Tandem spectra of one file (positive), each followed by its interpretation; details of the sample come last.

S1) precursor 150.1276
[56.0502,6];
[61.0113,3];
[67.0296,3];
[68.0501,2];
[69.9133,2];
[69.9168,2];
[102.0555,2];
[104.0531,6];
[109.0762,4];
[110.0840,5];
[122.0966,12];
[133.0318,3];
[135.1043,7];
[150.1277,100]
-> Ion formula C10H16N+; adduct and structure open. Observed at 5.5 min.

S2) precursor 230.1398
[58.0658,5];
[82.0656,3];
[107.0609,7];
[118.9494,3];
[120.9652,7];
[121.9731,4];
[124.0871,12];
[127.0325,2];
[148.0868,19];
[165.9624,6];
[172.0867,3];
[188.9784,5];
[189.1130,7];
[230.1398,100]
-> Ion formula probably C12H16N5+. This scan alone may not settle the call. Observed at 5.6 min.
Peak assignments: 230.1398 C12H16N5+ precursor; 172.0867 C10H10N3+ (C2H6N2 lost); 148.0868 C8H10N3+ (C4H6N2 lost); 124.0871 C6H10N3+; 107.0609 C6H7N2+; 82.0656 C5H8N+; 58.0658 C3H8N+

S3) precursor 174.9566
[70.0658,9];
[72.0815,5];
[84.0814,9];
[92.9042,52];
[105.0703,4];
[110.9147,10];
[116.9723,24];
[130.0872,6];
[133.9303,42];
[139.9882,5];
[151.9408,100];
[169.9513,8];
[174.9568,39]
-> Reads as inorganic or metal-containing ion. Observed at 5.7 min.

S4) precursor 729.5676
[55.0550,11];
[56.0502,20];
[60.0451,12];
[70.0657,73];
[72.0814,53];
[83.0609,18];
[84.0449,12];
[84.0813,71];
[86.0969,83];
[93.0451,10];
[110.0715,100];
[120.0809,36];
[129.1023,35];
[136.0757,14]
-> By mass alone: 120.0809 C8H10N+, 110.0715 C5H8N3+, 93.0451 C5H5N2+, 86.0969 C5H12N+, 84.0813 C5H10N+, 84.0449 C4H6NO+, 83.0609 C4H7N2+, 72.0814 C4H10N+, 70.0657 C4H8N+, 60.0451 C2H6NO+, 56.0502 C3H6N+, 55.0550 C4H7+. Possible markers: 120.0809 (phenylalanine immonium), 110.0715 (histidine immonium), 86.0969 (leucine or isoleucine immonium). Observed at 5.8 min.

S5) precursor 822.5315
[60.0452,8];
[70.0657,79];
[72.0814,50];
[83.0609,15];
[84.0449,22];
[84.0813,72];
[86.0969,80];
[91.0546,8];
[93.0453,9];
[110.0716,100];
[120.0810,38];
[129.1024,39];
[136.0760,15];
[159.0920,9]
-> By mass alone: 159.0920 C10H11N2+, 136.0760 C8H10NO+, 120.0810 C8H10N+, 110.0716 C5H8N3+, 93.0453 C5H5N2+, 91.0546 C7H7+, 86.0969 C5H12N+, 84.0813 C5H10N+, 84.0449 C4H6NO+, 83.0609 C4H7N2+, 72.0814 C4H10N+, 70.0657 C4H8N+, 60.0452 C2H6NO+. Possible markers: 136.0760 (tyrosine immonium), 120.0810 (phenylalanine immonium), 110.0716 (histidine immonium). Observed at 5.8 min.

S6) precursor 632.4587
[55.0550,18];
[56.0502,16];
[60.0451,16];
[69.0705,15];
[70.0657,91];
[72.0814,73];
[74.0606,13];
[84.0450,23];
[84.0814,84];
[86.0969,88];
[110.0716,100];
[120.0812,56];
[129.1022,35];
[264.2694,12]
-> By mass alone: 120.0812 C8H10N+, 110.0716 C5H8N3+, 86.0969 C5H12N+, 84.0814 C5H10N+, 84.0450 C4H6NO+, 74.0606 C3H8NO+, 72.0814 C4H10N+, 70.0657 C4H8N+, 69.0705 C5H9+, 60.0451 C2H6NO+, 56.0502 C3H6N+, 55.0550 C4H7+. Possible markers: 120.0812 (phenylalanine immonium), 110.0716 (histidine immonium), 84.0814 (lysine or pipecolate immonium). Observed at 5.8 min.

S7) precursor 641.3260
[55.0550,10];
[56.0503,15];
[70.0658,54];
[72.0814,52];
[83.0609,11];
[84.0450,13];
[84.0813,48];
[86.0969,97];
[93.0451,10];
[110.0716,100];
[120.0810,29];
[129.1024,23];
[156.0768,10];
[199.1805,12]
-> By mass alone: 156.0768 C6H10N3O2+, 120.0810 C8H10N+, 110.0716 C5H8N3+, 93.0451 C5H5N2+, 86.0969 C5H12N+, 84.0813 C5H10N+, 84.0450 C4H6NO+, 83.0609 C4H7N2+, 72.0814 C4H10N+, 70.0658 C4H8N+, 56.0503 C3H6N+, 55.0550 C4H7+. Possible markers: 120.0810 (phenylalanine immonium), 110.0716 (histidine immonium), 86.0969 (leucine or isoleucine immonium). Observed at 5.8 min.

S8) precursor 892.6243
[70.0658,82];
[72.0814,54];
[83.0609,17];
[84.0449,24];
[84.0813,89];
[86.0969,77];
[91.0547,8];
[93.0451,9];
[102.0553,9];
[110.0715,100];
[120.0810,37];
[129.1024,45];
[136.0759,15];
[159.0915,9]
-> By mass alone: 159.0915 C10H11N2+, 120.0810 C8H10N+, 110.0715 C5H8N3+, 102.0553 C4H8NO2+, 93.0451 C5H5N2+, 91.0547 C7H7+, 86.0969 C5H12N+, 84.0813 C5H10N+, 84.0449 C4H6NO+, 83.0609 C4H7N2+, 72.0814 C4H10N+, 70.0658 C4H8N+. Possible markers: 120.0810 (phenylalanine immonium), 110.0715 (histidine immonium), 86.0969 (leucine or isoleucine immonium). Observed at 5.9 min.

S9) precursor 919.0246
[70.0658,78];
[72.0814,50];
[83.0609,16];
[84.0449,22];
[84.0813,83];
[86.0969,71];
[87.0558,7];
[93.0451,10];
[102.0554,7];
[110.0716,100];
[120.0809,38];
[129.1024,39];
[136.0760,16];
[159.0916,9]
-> By mass alone: 159.0916 C10H11N2+, 120.0809 C8H10N+, 110.0716 C5H8N3+, 102.0554 C4H8NO2+, 93.0451 C5H5N2+, 87.0558 C3H7N2O+, 86.0969 C5H12N+, 84.0813 C5H10N+, 84.0449 C4H6NO+, 83.0609 C4H7N2+, 72.0814 C4H10N+, 70.0658 C4H8N+. Possible markers: 120.0809 (phenylalanine immonium), 110.0716 (histidine immonium), 84.0813 (lysine or pipecolate immonium). Observed at 5.9 min.

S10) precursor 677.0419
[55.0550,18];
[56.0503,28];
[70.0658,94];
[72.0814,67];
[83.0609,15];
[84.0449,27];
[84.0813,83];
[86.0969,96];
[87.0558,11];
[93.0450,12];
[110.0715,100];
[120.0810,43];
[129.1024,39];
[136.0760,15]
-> By mass alone: 136.0760 C8H10NO+, 120.0810 C8H10N+, 110.0715 C5H8N3+, 93.0450 C5H5N2+, 87.0558 C3H7N2O+, 86.0969 C5H12N+, 84.0813 C5H10N+, 84.0449 C4H6NO+, 83.0609 C4H7N2+, 72.0814 C4H10N+, 70.0658 C4H8N+, 56.0503 C3H6N+, 55.0550 C4H7+. Possible markers: 120.0810 (phenylalanine immonium), 110.0715 (histidine immonium), 84.0813 (lysine or pipecolate immonium). Observed at 5.9 min.

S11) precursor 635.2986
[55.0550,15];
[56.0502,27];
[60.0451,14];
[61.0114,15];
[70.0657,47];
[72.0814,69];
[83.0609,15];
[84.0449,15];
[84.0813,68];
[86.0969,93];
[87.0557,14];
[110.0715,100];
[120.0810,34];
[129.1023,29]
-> By mass alone: 120.0810 C8H10N+, 110.0715 C5H8N3+, 87.0557 C3H7N2O+, 86.0969 C5H12N+, 84.0813 C5H10N+, 84.0449 C4H6NO+, 83.0609 C4H7N2+, 72.0814 C4H10N+, 70.0657 C4H8N+, 60.0451 C2H6NO+, 56.0502 C3H6N+, 55.0550 C4H7+. Possible markers: 120.0810 (phenylalanine immonium), 110.0715 (histidine immonium), 86.0969 (leucine or isoleucine immonium). Observed at 5.9 min.

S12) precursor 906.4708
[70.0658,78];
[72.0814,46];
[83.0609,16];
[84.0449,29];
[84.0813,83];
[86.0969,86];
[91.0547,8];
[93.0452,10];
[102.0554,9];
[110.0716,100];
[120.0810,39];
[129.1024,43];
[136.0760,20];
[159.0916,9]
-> By mass alone: 159.0916 C10H11N2+, 120.0810 C8H10N+, 110.0716 C5H8N3+, 102.0554 C4H8NO2+, 93.0452 C5H5N2+, 91.0547 C7H7+, 86.0969 C5H12N+, 84.0813 C5H10N+, 84.0449 C4H6NO+, 83.0609 C4H7N2+, 72.0814 C4H10N+, 70.0658 C4H8N+. Possible markers: 120.0810 (phenylalanine immonium), 110.0716 (histidine immonium), 86.0969 (leucine or isoleucine immonium). Observed at 5.9 min.

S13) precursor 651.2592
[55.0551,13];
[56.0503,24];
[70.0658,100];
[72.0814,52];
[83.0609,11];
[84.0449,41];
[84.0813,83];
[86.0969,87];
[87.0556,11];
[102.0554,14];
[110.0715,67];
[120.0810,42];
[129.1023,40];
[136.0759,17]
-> By mass alone: 120.0810 C8H10N+, 110.0715 C5H8N3+, 102.0554 C4H8NO2+, 87.0556 C3H7N2O+, 86.0969 C5H12N+, 84.0813 C5H10N+, 84.0449 C4H6NO+, 83.0609 C4H7N2+, 72.0814 C4H10N+, 70.0658 C4H8N+, 56.0503 C3H6N+, 55.0551 C4H7+. Possible markers: 120.0810 (phenylalanine immonium), 110.0715 (histidine immonium), 86.0969 (leucine or isoleucine immonium). Observed at 5.9 min.

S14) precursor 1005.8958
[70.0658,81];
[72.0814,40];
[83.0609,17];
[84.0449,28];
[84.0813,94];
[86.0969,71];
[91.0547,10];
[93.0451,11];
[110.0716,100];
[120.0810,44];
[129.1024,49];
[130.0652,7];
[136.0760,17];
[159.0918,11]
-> By mass alone: 159.0918 C10H11N2+, 130.0652 C9H8N+, 120.0810 C8H10N+, 110.0716 C5H8N3+, 93.0451 C5H5N2+, 91.0547 C7H7+, 86.0969 C5H12N+, 84.0813 C5H10N+, 84.0449 C4H6NO+, 83.0609 C4H7N2+, 72.0814 C4H10N+, 70.0658 C4H8N+. Possible markers: 120.0810 (phenylalanine immonium), 110.0716 (histidine immonium), 86.0969 (leucine or isoleucine immonium). Observed at 5.9 min.

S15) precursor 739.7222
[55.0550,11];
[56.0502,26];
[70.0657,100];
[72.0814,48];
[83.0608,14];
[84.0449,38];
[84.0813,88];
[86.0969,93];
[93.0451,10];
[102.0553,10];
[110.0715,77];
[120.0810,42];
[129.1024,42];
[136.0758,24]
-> By mass alone: 120.0810 C8H10N+, 110.0715 C5H8N3+, 102.0553 C4H8NO2+, 93.0451 C5H5N2+, 86.0969 C5H12N+, 84.0813 C5H10N+, 84.0449 C4H6NO+, 83.0608 C4H7N2+, 72.0814 C4H10N+, 70.0657 C4H8N+, 56.0502 C3H6N+, 55.0550 C4H7+. Possible markers: 120.0810 (phenylalanine immonium), 110.0715 (histidine immonium), 86.0969 (leucine or isoleucine immonium). Observed at 5.9 min.

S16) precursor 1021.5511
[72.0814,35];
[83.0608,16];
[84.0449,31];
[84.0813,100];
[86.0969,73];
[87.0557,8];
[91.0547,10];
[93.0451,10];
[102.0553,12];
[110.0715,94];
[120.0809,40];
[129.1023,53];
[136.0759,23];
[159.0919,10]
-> By mass alone: 159.0919 C10H11N2+, 120.0809 C8H10N+, 110.0715 C5H8N3+, 102.0553 C4H8NO2+, 93.0451 C5H5N2+, 91.0547 C7H7+, 87.0557 C3H7N2O+, 86.0969 C5H12N+, 84.0813 C5H10N+, 84.0449 C4H6NO+, 83.0608 C4H7N2+, 72.0814 C4H10N+. Possible markers: 120.0809 (phenylalanine immonium), 110.0715 (histidine immonium), 86.0969 (leucine or isoleucine immonium). Observed at 6.0 min.

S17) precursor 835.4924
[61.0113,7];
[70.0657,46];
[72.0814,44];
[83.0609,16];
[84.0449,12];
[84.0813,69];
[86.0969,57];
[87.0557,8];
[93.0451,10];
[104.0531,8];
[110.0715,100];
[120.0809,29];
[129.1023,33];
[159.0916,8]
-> By mass alone: 159.0916 C10H11N2+, 120.0809 C8H10N+, 110.0715 C5H8N3+, 93.0451 C5H5N2+, 87.0557 C3H7N2O+, 86.0969 C5H12N+, 84.0813 C5H10N+, 84.0449 C4H6NO+, 83.0609 C4H7N2+, 72.0814 C4H10N+, 70.0657 C4H8N+. Possible markers: 120.0809 (phenylalanine immonium), 110.0715 (histidine immonium), 86.0969 (leucine or isoleucine immonium). Observed at 6.0 min.

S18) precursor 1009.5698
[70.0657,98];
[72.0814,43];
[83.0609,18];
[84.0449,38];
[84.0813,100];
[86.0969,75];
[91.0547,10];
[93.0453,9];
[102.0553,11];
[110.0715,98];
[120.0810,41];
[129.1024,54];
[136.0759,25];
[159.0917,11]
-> By mass alone: 159.0917 C10H11N2+, 120.0810 C8H10N+, 110.0715 C5H8N3+, 102.0553 C4H8NO2+, 93.0453 C5H5N2+, 91.0547 C7H7+, 86.0969 C5H12N+, 84.0813 C5H10N+, 84.0449 C4H6NO+, 83.0609 C4H7N2+, 72.0814 C4H10N+, 70.0657 C4H8N+. Possible markers: 120.0810 (phenylalanine immonium), 110.0715 (histidine immonium), 86.0969 (leucine or isoleucine immonium). Observed at 6.0 min.

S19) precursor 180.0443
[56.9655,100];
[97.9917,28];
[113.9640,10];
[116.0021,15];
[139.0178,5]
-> Likely calcium adduct ion: CaC6H10N3O+. Observed at 6.0 min.

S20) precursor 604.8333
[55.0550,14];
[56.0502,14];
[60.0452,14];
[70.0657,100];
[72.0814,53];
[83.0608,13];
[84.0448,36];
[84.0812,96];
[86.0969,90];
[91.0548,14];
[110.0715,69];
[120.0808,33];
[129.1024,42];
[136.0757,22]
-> By mass alone: 120.0808 C8H10N+, 110.0715 C5H8N3+, 91.0548 C7H7+, 86.0969 C5H12N+, 84.0812 C5H10N+, 84.0448 C4H6NO+, 83.0608 C4H7N2+, 72.0814 C4H10N+, 70.0657 C4H8N+, 60.0452 C2H6NO+, 56.0502 C3H6N+, 55.0550 C4H7+. Possible markers: 120.0808 (phenylalanine immonium), 110.0715 (histidine immonium), 86.0969 (leucine or isoleucine immonium). Observed at 6.0 min.

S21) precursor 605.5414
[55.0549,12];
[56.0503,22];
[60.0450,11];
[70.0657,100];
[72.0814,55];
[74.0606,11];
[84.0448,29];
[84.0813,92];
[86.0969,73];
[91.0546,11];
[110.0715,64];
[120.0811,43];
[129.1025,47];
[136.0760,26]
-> By mass alone: 136.0760 C8H10NO+, 129.1025 C6H13N2O+, 120.0811 C8H10N+, 110.0715 C5H8N3+, 91.0546 C7H7+, 86.0969 C5H12N+, 84.0813 C5H10N+, 84.0448 C4H6NO+, 74.0606 C3H8NO+, 72.0814 C4H10N+, 70.0657 C4H8N+, 60.0450 C2H6NO+, 56.0503 C3H6N+, 55.0549 C4H7+. Possible markers: 136.0760 (tyrosine immonium), 120.0811 (phenylalanine immonium), 110.0715 (histidine immonium). Observed at 6.0 min.

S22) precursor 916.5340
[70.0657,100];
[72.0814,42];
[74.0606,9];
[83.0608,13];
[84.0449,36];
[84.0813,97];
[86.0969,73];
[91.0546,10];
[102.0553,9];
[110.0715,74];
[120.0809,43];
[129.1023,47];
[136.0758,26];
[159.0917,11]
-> By mass alone: 159.0917 C10H11N2+, 120.0809 C8H10N+, 110.0715 C5H8N3+, 102.0553 C4H8NO2+, 91.0546 C7H7+, 86.0969 C5H12N+, 84.0813 C5H10N+, 84.0449 C4H6NO+, 83.0608 C4H7N2+, 74.0606 C3H8NO+, 72.0814 C4H10N+, 70.0657 C4H8N+. Possible markers: 120.0809 (phenylalanine immonium), 110.0715 (histidine immonium), 86.0969 (leucine or isoleucine immonium). Observed at 6.0 min.

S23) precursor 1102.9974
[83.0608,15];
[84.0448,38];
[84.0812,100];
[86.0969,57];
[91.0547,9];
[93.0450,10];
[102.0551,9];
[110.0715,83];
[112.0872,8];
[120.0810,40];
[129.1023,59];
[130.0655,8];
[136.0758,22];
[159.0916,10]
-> By mass alone: 159.0916 C10H11N2+, 130.0655 C9H8N+, 120.0810 C8H10N+, 112.0872 C5H10N3+, 110.0715 C5H8N3+, 102.0551 C4H8NO2+, 93.0450 C5H5N2+, 91.0547 C7H7+, 86.0969 C5H12N+, 84.0812 C5H10N+, 84.0448 C4H6NO+, 83.0608 C4H7N2+. Possible markers: 120.0810 (phenylalanine immonium), 110.0715 (histidine immonium), 86.0969 (leucine or isoleucine immonium). Observed at 6.0 min.

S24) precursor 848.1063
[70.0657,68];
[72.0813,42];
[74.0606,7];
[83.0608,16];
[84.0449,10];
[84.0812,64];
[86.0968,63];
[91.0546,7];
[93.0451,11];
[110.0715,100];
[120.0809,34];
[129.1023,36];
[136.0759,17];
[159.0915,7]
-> By mass alone: 159.0915 C10H11N2+, 120.0809 C8H10N+, 110.0715 C5H8N3+, 93.0451 C5H5N2+, 91.0546 C7H7+, 86.0968 C5H12N+, 84.0812 C5H10N+, 84.0449 C4H6NO+, 83.0608 C4H7N2+, 74.0606 C3H8NO+, 72.0813 C4H10N+, 70.0657 C4H8N+. Possible markers: 120.0809 (phenylalanine immonium), 110.0715 (histidine immonium), 86.0968 (leucine or isoleucine immonium). Observed at 6.1 min.

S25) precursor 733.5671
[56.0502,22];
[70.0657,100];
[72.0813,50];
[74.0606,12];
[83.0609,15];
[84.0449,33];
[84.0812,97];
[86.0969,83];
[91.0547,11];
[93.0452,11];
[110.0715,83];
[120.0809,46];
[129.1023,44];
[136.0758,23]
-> By mass alone: 120.0809 C8H10N+, 110.0715 C5H8N3+, 93.0452 C5H5N2+, 91.0547 C7H7+, 86.0969 C5H12N+, 84.0812 C5H10N+, 84.0449 C4H6NO+, 83.0609 C4H7N2+, 74.0606 C3H8NO+, 72.0813 C4H10N+, 70.0657 C4H8N+, 56.0502 C3H6N+. Possible markers: 120.0809 (phenylalanine immonium), 110.0715 (histidine immonium), 86.0969 (leucine or isoleucine immonium). Observed at 6.1 min.

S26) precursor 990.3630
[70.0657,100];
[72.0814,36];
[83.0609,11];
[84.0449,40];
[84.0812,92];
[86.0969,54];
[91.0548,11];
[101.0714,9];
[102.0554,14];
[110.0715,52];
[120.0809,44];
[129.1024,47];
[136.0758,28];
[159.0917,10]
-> By mass alone: 159.0917 C10H11N2+, 120.0809 C8H10N+, 110.0715 C5H8N3+, 102.0554 C4H8NO2+, 101.0714 C4H9N2O+, 91.0548 C7H7+, 86.0969 C5H12N+, 84.0812 C5H10N+, 84.0449 C4H6NO+, 83.0609 C4H7N2+, 72.0814 C4H10N+, 70.0657 C4H8N+. Possible markers: 120.0809 (phenylalanine immonium), 110.0715 (histidine immonium), 86.0969 (leucine or isoleucine immonium). Observed at 6.1 min.

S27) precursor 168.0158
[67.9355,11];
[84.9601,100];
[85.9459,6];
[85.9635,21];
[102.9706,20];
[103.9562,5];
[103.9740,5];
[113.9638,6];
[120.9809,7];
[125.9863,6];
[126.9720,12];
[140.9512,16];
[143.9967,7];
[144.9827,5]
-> Reads as inorganic or metal-containing ion. Observed at 6.2 min.

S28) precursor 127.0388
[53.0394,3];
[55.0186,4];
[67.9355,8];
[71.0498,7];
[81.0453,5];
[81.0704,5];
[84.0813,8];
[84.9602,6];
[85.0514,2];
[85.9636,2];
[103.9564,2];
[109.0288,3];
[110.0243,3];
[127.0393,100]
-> Losses from the precursor: H2O to 109.0288, C2H2O3 to 53.0394. By mass alone: 109.0288 C6H5O2+, 81.0453 C4H5N2+, 71.0498 C4H7O+, 55.0186 C3H3O+, 53.0394 C4H5+. Observed at 6.2 min.

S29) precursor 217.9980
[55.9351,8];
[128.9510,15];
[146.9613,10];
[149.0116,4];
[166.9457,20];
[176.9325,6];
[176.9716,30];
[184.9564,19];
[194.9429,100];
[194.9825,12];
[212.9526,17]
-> Reads as inorganic or metal-containing ion. Observed at 7.2 min.

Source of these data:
Instrument: Q Exactive Plus
Method: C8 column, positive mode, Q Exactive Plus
Run type: blank
Study: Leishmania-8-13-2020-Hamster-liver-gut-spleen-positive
